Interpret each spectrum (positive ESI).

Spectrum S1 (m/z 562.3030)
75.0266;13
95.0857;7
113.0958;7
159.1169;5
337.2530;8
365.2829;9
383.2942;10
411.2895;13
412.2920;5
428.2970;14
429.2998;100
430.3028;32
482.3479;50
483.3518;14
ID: Best ion formula, uncertain: C27H48NO9S+. This scan alone may not settle the call. Elutes at 233 s.

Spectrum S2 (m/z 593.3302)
140.0681;2
164.0703;3
180.1019;10 <C10H14NO2+>
271.1438;2
285.1598;5 <C17H21N2O2+>
301.1057;8
301.1539;2
343.1653;43 <C19H23N2O4+>
344.1725;100 <C19H24N2O4+•>
345.1765;20
468.2492;11 <C26H34N3O5+ (loss of C7H11NO)>
469.2540;8
470.2604;3
593.3332;26 <precursor>
ID: C33H45N4O6+; most likely C33H44N4O6 as [M+H]+. No structure assigned. Likely class: Tetrapyrroles and derivatives. Elutes at 234 s.
Ranked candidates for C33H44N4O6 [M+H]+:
- CCC1=C(C)C(Cc2[nH]c(C=C3N=C(CC4NC(=O)C(C)C4CC)C(C)=C3CCC(=O)O)c(CCC(=O)O)c2C)NC1=O (in silico) 0.16
- something else 0.84

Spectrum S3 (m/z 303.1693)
124.0757;9 <C7H10NO+ (loss of C10H13NO2)>
148.0757;11 <C9H10NO+ (loss of C8H13NO2)>
166.0862;15 <C9H12NO2+ (loss of C8H11NO)>
180.1019;18 <C10H14NO2+ (loss of C7H9NO)>
215.1174;2
226.1224;2
228.1260;2
230.1411;6
243.1491;94 <C15H19N2O+ (loss of C2H4O2)>
244.1525;17
267.1487;3
285.1589;5 <C17H21N2O2+ (loss of H2O)>
287.1387;4
303.1695;100 <precursor>
ID: Tentatively CCC1=C(C)C(=O)NC1=Cc1[nH]c(C)c(CCC(=O)O)c1C or a related isomer (C17H22N2O3, [M+H]+). Likely class: Tetrapyrroles and derivatives. Elutes at 234 s.
Ranked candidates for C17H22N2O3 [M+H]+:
- CCC1=C(C)C(=O)NC1=Cc1[nH]c(C)c(CCC(=O)O)c1C 0.29
- CCC1=C(CC)C(=Cc2[nH]cc(CCC(=O)O)c2C)NC1=O 0.05
- CCC1=C(C)C(=O)NC1=Cc1cc(C)c(CCCC(=O)O)[nH]1 0.04
- something else 0.62

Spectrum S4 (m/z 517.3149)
95.0856;39 <C7H11+>
107.0856;39 <C8H11+>
119.0855;40 <C9H11+>
140.0682;47
145.1013;48 <C11H13+>
147.1170;39 <C11H15+>
159.1172;53 <C12H15+>
173.1325;51 <C13H17+>
175.1482;100 <C13H19+>
188.0707;43
193.1591;45 <C13H21O+>
197.1325;40 <C15H17+>
221.1540;59 <C14H21O2+>
464.2821;67
ID: C30H45O7+; most likely C30H44O7 as [M+H]+. No structure assigned. Likely class: Prenol lipids. Elutes at 236 s.

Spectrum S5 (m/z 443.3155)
81.0700;50 <C6H9+>
95.0855;64 <C7H11+>
105.0699;39 <C8H9+>
107.0855;67 <C8H11+>
119.0857;41 <C9H11+>
121.1011;42 <C9H13+>
145.1013;39 <C11H13+>
147.1167;49 <C11H15+>
149.1325;37 <C11H17+>
159.1170;48 <C12H15+>
161.1325;49 <C12H17+>
173.1323;54 <C13H17+>
180.1018;100
425.3038;64 <C28H41O3+ (loss of H2O)>
ID: The ion is C28H43O4+. Elutes at 236 s.

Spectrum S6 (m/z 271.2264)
55.0548;43 <C4H7+>
67.0546;37 <C5H7+>
69.0702;100 <C5H9+>
81.0701;79 <C6H9+ (loss of C10H22O3)>
83.0857;77 <C6H11+ (loss of C10H20O3)>
95.0855;80 <C7H11+ (loss of C9H20O3)>
97.1012;93 <C7H13+ (loss of C9H18O3)>
109.1012;43 <C8H13+ (loss of C8H18O3)>
111.1169;34 <C8H15+ (loss of C8H16O3)>
121.1012;56 <C9H13+ (loss of C7H18O3)>
133.1012;38 <C10H13+ (loss of C6H18O3)>
135.1167;59 <C10H15+ (loss of C6H16O3)>
217.1954;58 <C16H25+ (loss of 3 H2O)>
235.2056;40 <C16H27O+ (loss of 2 H2O)>
ID: The ion is C16H31O3+. Likely class: Fatty Acyls. Elutes at 237 s.

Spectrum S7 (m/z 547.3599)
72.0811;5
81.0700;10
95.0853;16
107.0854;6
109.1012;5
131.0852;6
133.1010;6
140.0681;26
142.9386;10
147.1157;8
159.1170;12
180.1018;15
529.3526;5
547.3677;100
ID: Small ions: 159.1170 C12H15+, 133.1010 C10H13+, 131.0852 C10H11+, 109.1012 C8H13+, 107.0854 C8H11+, 95.0853 C7H11+, 81.0700 C6H9+, 72.0811 C4H10N+. Elutes at 238 s.

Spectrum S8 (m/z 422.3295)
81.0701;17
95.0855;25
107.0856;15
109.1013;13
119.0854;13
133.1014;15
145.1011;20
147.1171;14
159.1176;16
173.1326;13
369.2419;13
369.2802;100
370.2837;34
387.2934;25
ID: Precursor loses H2O + NH3 to 387.2934. Small ions: 173.1326 C13H17+, 159.1176 C12H15+, 147.1171 C11H15+, 145.1011 C11H13+, 133.1014 C10H13+, 119.0854 C9H11+, 109.1013 C8H13+, 107.0856 C8H11+, 95.0855 C7H11+, 81.0701 C6H9+. Elutes at 239 s.

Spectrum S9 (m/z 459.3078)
81.0702;41 <C6H9+>
93.0699;29 <C7H9+>
95.0856;46 <C7H11+>
107.0855;40 <C8H11+>
109.1012;32 <C8H13+>
119.0856;37 <C9H11+>
121.1011;34 <C9H13+>
147.1165;30 <C11H15+>
149.0962;100 <C10H13O+>
159.1169;38 <C12H15+>
161.1325;36 <C12H17+>
173.1326;39 <C13H17+>
185.1322;34 <C14H17+>
187.1483;38 <C14H19+>
ID: C28H43O5+; most likely C28H42O5 as [M+H]+. No structure assigned. Elutes at 240 s.

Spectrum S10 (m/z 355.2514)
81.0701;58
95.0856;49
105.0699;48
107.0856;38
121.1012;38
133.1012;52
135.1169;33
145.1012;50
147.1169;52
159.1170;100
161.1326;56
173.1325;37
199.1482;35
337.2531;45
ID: Small ions: 161.1326 C12H17+, 147.1169 C11H15+, 145.1012 C11H13+, 135.1169 C10H15+, 133.1012 C10H13+, 121.1012 C9H13+, 107.0856 C8H11+, 105.0699 C8H9+, 95.0856 C7H11+, 81.0701 C6H9+. Formula candidates: C19H36N2O2P+ 0.12. Elutes at 242 s.

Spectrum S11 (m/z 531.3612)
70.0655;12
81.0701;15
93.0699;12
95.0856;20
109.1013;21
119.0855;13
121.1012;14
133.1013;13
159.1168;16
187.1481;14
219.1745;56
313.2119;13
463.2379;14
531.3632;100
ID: Small ions: 159.1168 C12H15+, 133.1013 C10H13+, 121.1012 C9H13+, 119.0855 C9H11+, 109.1013 C8H13+, 95.0856 C7H11+, 93.0699 C7H9+, 81.0701 C6H9+, 70.0655 C4H8N+. Often a marker: 70.0655 (proline immonium); isomers are possible. Formula candidates: C31H51N2O3S+ 0.10. Elutes at 242 s.

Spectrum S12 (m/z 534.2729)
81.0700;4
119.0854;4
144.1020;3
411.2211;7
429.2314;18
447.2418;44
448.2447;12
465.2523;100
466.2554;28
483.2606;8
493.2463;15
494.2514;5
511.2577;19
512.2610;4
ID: Formula candidates: C25H44NO9S+ 0.27. Elutes at 244 s.

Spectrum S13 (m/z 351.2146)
69.0702;3 <C5H9+>
81.0701;3 <C6H9+>
95.0854;4 <C7H11+>
109.1010;3 <C8H13+>
119.0857;3 <C9H11+>
121.1011;3 <C9H13+>
219.1741;7 <C15H23O+ (loss of C5H8O4)>
277.2644;6
287.2014;2 <C19H27O2+ (loss of CH2O2 + H2O)>
304.2735;4
305.2774;2
315.1947;3 <C20H27O3+ (loss of 2 H2O)>
333.2054;3 <C20H29O4+ (loss of H2O)>
351.2143;100 <precursor>
ID: C20H31O5+; most likely C20H30O5 as [M+H]+. No structure assigned. This scan alone may not settle the call. Elutes at 244 s.

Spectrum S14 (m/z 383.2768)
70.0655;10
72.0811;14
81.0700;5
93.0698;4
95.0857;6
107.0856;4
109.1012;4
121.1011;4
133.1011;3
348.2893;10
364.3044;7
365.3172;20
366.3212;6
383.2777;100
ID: Small ions: 133.1011 C10H13+, 121.1011 C9H13+, 109.1012 C8H13+, 107.0856 C8H11+, 95.0857 C7H11+, 93.0698 C7H9+, 81.0700 C6H9+, 72.0811 C4H10N+, 70.0655 C4H8N+. Often a marker: 70.0655 (proline immonium); isomers are possible. Elutes at 245 s.

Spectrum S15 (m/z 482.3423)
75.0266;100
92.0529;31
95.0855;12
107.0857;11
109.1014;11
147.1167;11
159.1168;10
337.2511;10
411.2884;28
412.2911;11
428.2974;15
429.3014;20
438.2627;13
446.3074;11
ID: Small ions: 159.1168 C12H15+, 147.1167 C11H15+, 109.1014 C8H13+, 107.0857 C8H11+, 95.0855 C7H11+. Elutes at 245 s.

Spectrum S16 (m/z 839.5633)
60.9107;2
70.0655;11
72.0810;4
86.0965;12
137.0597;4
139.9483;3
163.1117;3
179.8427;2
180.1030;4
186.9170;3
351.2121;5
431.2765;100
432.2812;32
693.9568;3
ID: Small ions: 86.0965 C5H12N+, 70.0655 C4H8N+. Elutes at 246 s.

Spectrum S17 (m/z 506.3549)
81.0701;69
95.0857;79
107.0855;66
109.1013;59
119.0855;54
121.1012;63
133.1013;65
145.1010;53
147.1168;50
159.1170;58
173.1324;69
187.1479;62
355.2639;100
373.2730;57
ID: C30H49O6+; most likely C30H48O6 as [M+H]+. No structure assigned. What was isolated is the M+1 isotope of that ion. Elutes at 246 s.

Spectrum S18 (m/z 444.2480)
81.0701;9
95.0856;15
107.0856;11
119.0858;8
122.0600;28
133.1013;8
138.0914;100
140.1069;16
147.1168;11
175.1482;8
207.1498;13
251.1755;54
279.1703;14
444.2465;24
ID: Small ions: 147.1168 C11H15+, 133.1013 C10H13+, 119.0858 C9H11+, 107.0856 C8H11+, 95.0856 C7H11+, 81.0701 C6H9+. Formula candidates: C24H34N3O5+ 0.23. Elutes at 246 s.

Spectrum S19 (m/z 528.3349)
119.0856;59 <C9H11+>
133.1011;49 <C10H13+>
145.1013;64 <C11H13+>
159.1170;67 <C12H15+>
161.1325;100 <C12H17+>
173.1325;56 <C13H17+>
185.1322;50 <C14H17+>
187.1479;87 <C14H19+>
199.1481;75 <C15H19+>
245.1539;53 <C16H21O2+>
423.2893;53 <C28H39O3+ (loss of H11NO3S)>
425.3072;53
469.2957;80 <C26H45O5S+ (loss of C2H5NO)>
528.3372;49 <precursor>
ID: Best ion formula, uncertain: C28H50NO6S+. Likely class: Steroids and steroid derivatives. Elutes at 247 s.

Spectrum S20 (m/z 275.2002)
61.0112;23
69.0702;15 <C5H9+>
81.0701;25 <C6H9+ (loss of C12H18O2)>
83.0857;23 <C6H11+ (loss of C12H16O2)>
95.0855;19 <C7H11+ (loss of C11H16O2)>
97.1011;15 <C7H13+ (loss of C11H14O2)>
107.0856;20 <C8H11+ (loss of C10H16O2)>
119.0856;14 <C9H11+ (loss of C9H16O2)>
121.1010;17 <C9H13+ (loss of C9H14O2)>
133.1013;17 <C10H13+ (loss of C8H14O2)>
163.1482;72 <C12H19+ (loss of C6H8O2)>
181.1588;44 <C12H21O+ (loss of C6H6O)>
259.1724;100
275.1997;34 <precursor>
ID: The ion is C18H27O2+. Elutes at 248 s.

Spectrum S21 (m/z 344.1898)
57.0704;24 <C4H9+>
81.0701;51 <C6H9+>
93.0698;27 <C7H9+>
95.0855;47 <C7H11+>
107.0854;25 <C8H11+>
121.1013;37 <C9H13+>
135.1167;27 <C10H15+>
155.1433;42 <C10H19O+ (loss of C7H11NO3S)>
222.1854;97 <C14H24NO+ (loss of C3H6O3S)>
223.1692;39 <C14H23O2+ (loss of C3H7NO2S)>
239.1464;100 <C14H23OS+ (loss of C3H7NO3)>
240.1497;23
240.1965;29 <C14H26NO2+ (loss of C3H4O2S)>
344.1896;75 <precursor>
ID: C17H30NO4S+; most likely C17H29NO4S as [M+H]+. No structure assigned. Likely class: Carboxylic acids and derivatives. Elutes at 249 s.

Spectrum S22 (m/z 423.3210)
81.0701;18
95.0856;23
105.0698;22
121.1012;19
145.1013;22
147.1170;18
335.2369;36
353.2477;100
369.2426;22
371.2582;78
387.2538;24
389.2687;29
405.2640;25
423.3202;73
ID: The ion is C22H44N2NaO4+. This ion alone may not settle the call. Elutes at 251 s.

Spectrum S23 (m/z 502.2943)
81.0700;13 <C6H9+>
95.0856;14 <C7H11+>
107.0855;14 <C8H11+>
119.0854;16 <C9H11+>
121.1011;15 <C9H13+>
133.1009;10 <C10H13+>
145.1011;14 <C11H13+>
147.1166;14 <C11H15+>
157.1015;10 <C12H13+>
159.1172;15 <C12H15+>
161.1328;12 <C12H17+>
173.1322;17 <C13H17+>
175.1478;11 <C13H19+>
502.2953;100 <precursor>
ID: C27H45NNaO4S+; most likely C27H45NO4S as [M+Na]+. No structure assigned. Likely class: Steroids and steroid derivatives. This ion alone may not settle the call. Elutes at 252 s.

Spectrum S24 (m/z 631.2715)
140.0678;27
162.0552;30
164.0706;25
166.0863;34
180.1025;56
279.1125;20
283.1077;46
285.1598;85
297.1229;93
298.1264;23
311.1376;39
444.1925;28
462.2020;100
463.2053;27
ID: Unknown. Elutes at 252 s.

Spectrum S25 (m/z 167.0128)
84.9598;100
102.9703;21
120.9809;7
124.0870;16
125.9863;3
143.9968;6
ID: Probably not a sample metabolite as such: calcium adduct ion, CaC5H7N2O2+. Elutes at 252 s.

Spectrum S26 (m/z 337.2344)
69.0701;2 <C5H9+>
81.0699;3 <C6H9+>
83.0855;2 <C6H11+>
93.0699;2 <C7H9+>
95.0855;4 <C7H11+>
107.0857;2 <C8H11+>
109.1010;2 <C8H13+>
119.0855;2 <C9H11+>
121.1012;3 <C9H13+>
256.1393;2
301.2153;2
319.2237;25 <C18H32NaO3+ (loss of H2O)>
320.2272;6
337.2344;100 <precursor>
ID: C18H34NaO4+; most likely C18H34O4 as [M+Na]+. No structure assigned. Elutes at 253 s.

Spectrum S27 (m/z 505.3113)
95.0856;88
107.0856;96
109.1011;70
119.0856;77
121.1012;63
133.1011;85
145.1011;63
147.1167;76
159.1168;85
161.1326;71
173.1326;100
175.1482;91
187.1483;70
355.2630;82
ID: Formula candidates: C24H45N2O9+ 0.52. The first would be C24H44N2O9 as [M+H]+. Assuming C24H45N2O9+: fragments: 187.1483 C14H19+, 175.1482 C13H19+, 173.1326 C13H17+, 161.1326 C12H17+, 159.1168 C12H15+, 147.1167 C11H15+, 145.1011 C11H13+, 133.1011 C10H13+, 121.1012 C9H13+, 119.0856 C9H11+, 109.1011 C8H13+, 107.0856 C8H11+, 95.0856 C7H11+. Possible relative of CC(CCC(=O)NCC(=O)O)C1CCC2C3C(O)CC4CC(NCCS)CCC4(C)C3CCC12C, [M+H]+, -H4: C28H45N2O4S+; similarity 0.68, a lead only. Elutes at 253 s.

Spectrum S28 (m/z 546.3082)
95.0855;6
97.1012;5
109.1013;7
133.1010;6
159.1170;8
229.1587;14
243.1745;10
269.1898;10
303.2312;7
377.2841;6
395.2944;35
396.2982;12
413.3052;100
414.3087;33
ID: Best ion formula, uncertain: C27H48NO8S+. Elutes at 255 s.

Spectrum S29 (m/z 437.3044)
95.0856;43 <C7H11+>
107.0855;34 <C8H11+>
119.0856;34 <C9H11+>
133.1012;28 <C10H13+>
145.1013;35 <C11H13+>
159.1169;100 <C12H15+>
161.1326;32 <C12H17+>
173.1324;37 <C13H17+>
175.1481;53 <C13H19+>
187.1482;75 <C14H19+>
201.1637;30 <C15H21+>
204.1747;77
267.2064;56
437.3026;92 <precursor>
ID: The ion is C29H41O3+. This scan alone may not settle the call. Elutes at 255 s.

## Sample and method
Species: Mus musculus
MS platform: Q Exactive
Preparation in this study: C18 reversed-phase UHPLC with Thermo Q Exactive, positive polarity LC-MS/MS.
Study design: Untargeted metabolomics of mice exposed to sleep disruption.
Strain: C57BL/6N
Treatment: sleep disruption (group not specified)
Method: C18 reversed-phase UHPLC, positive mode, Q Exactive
Title: ONR MouseStudy
MassIVE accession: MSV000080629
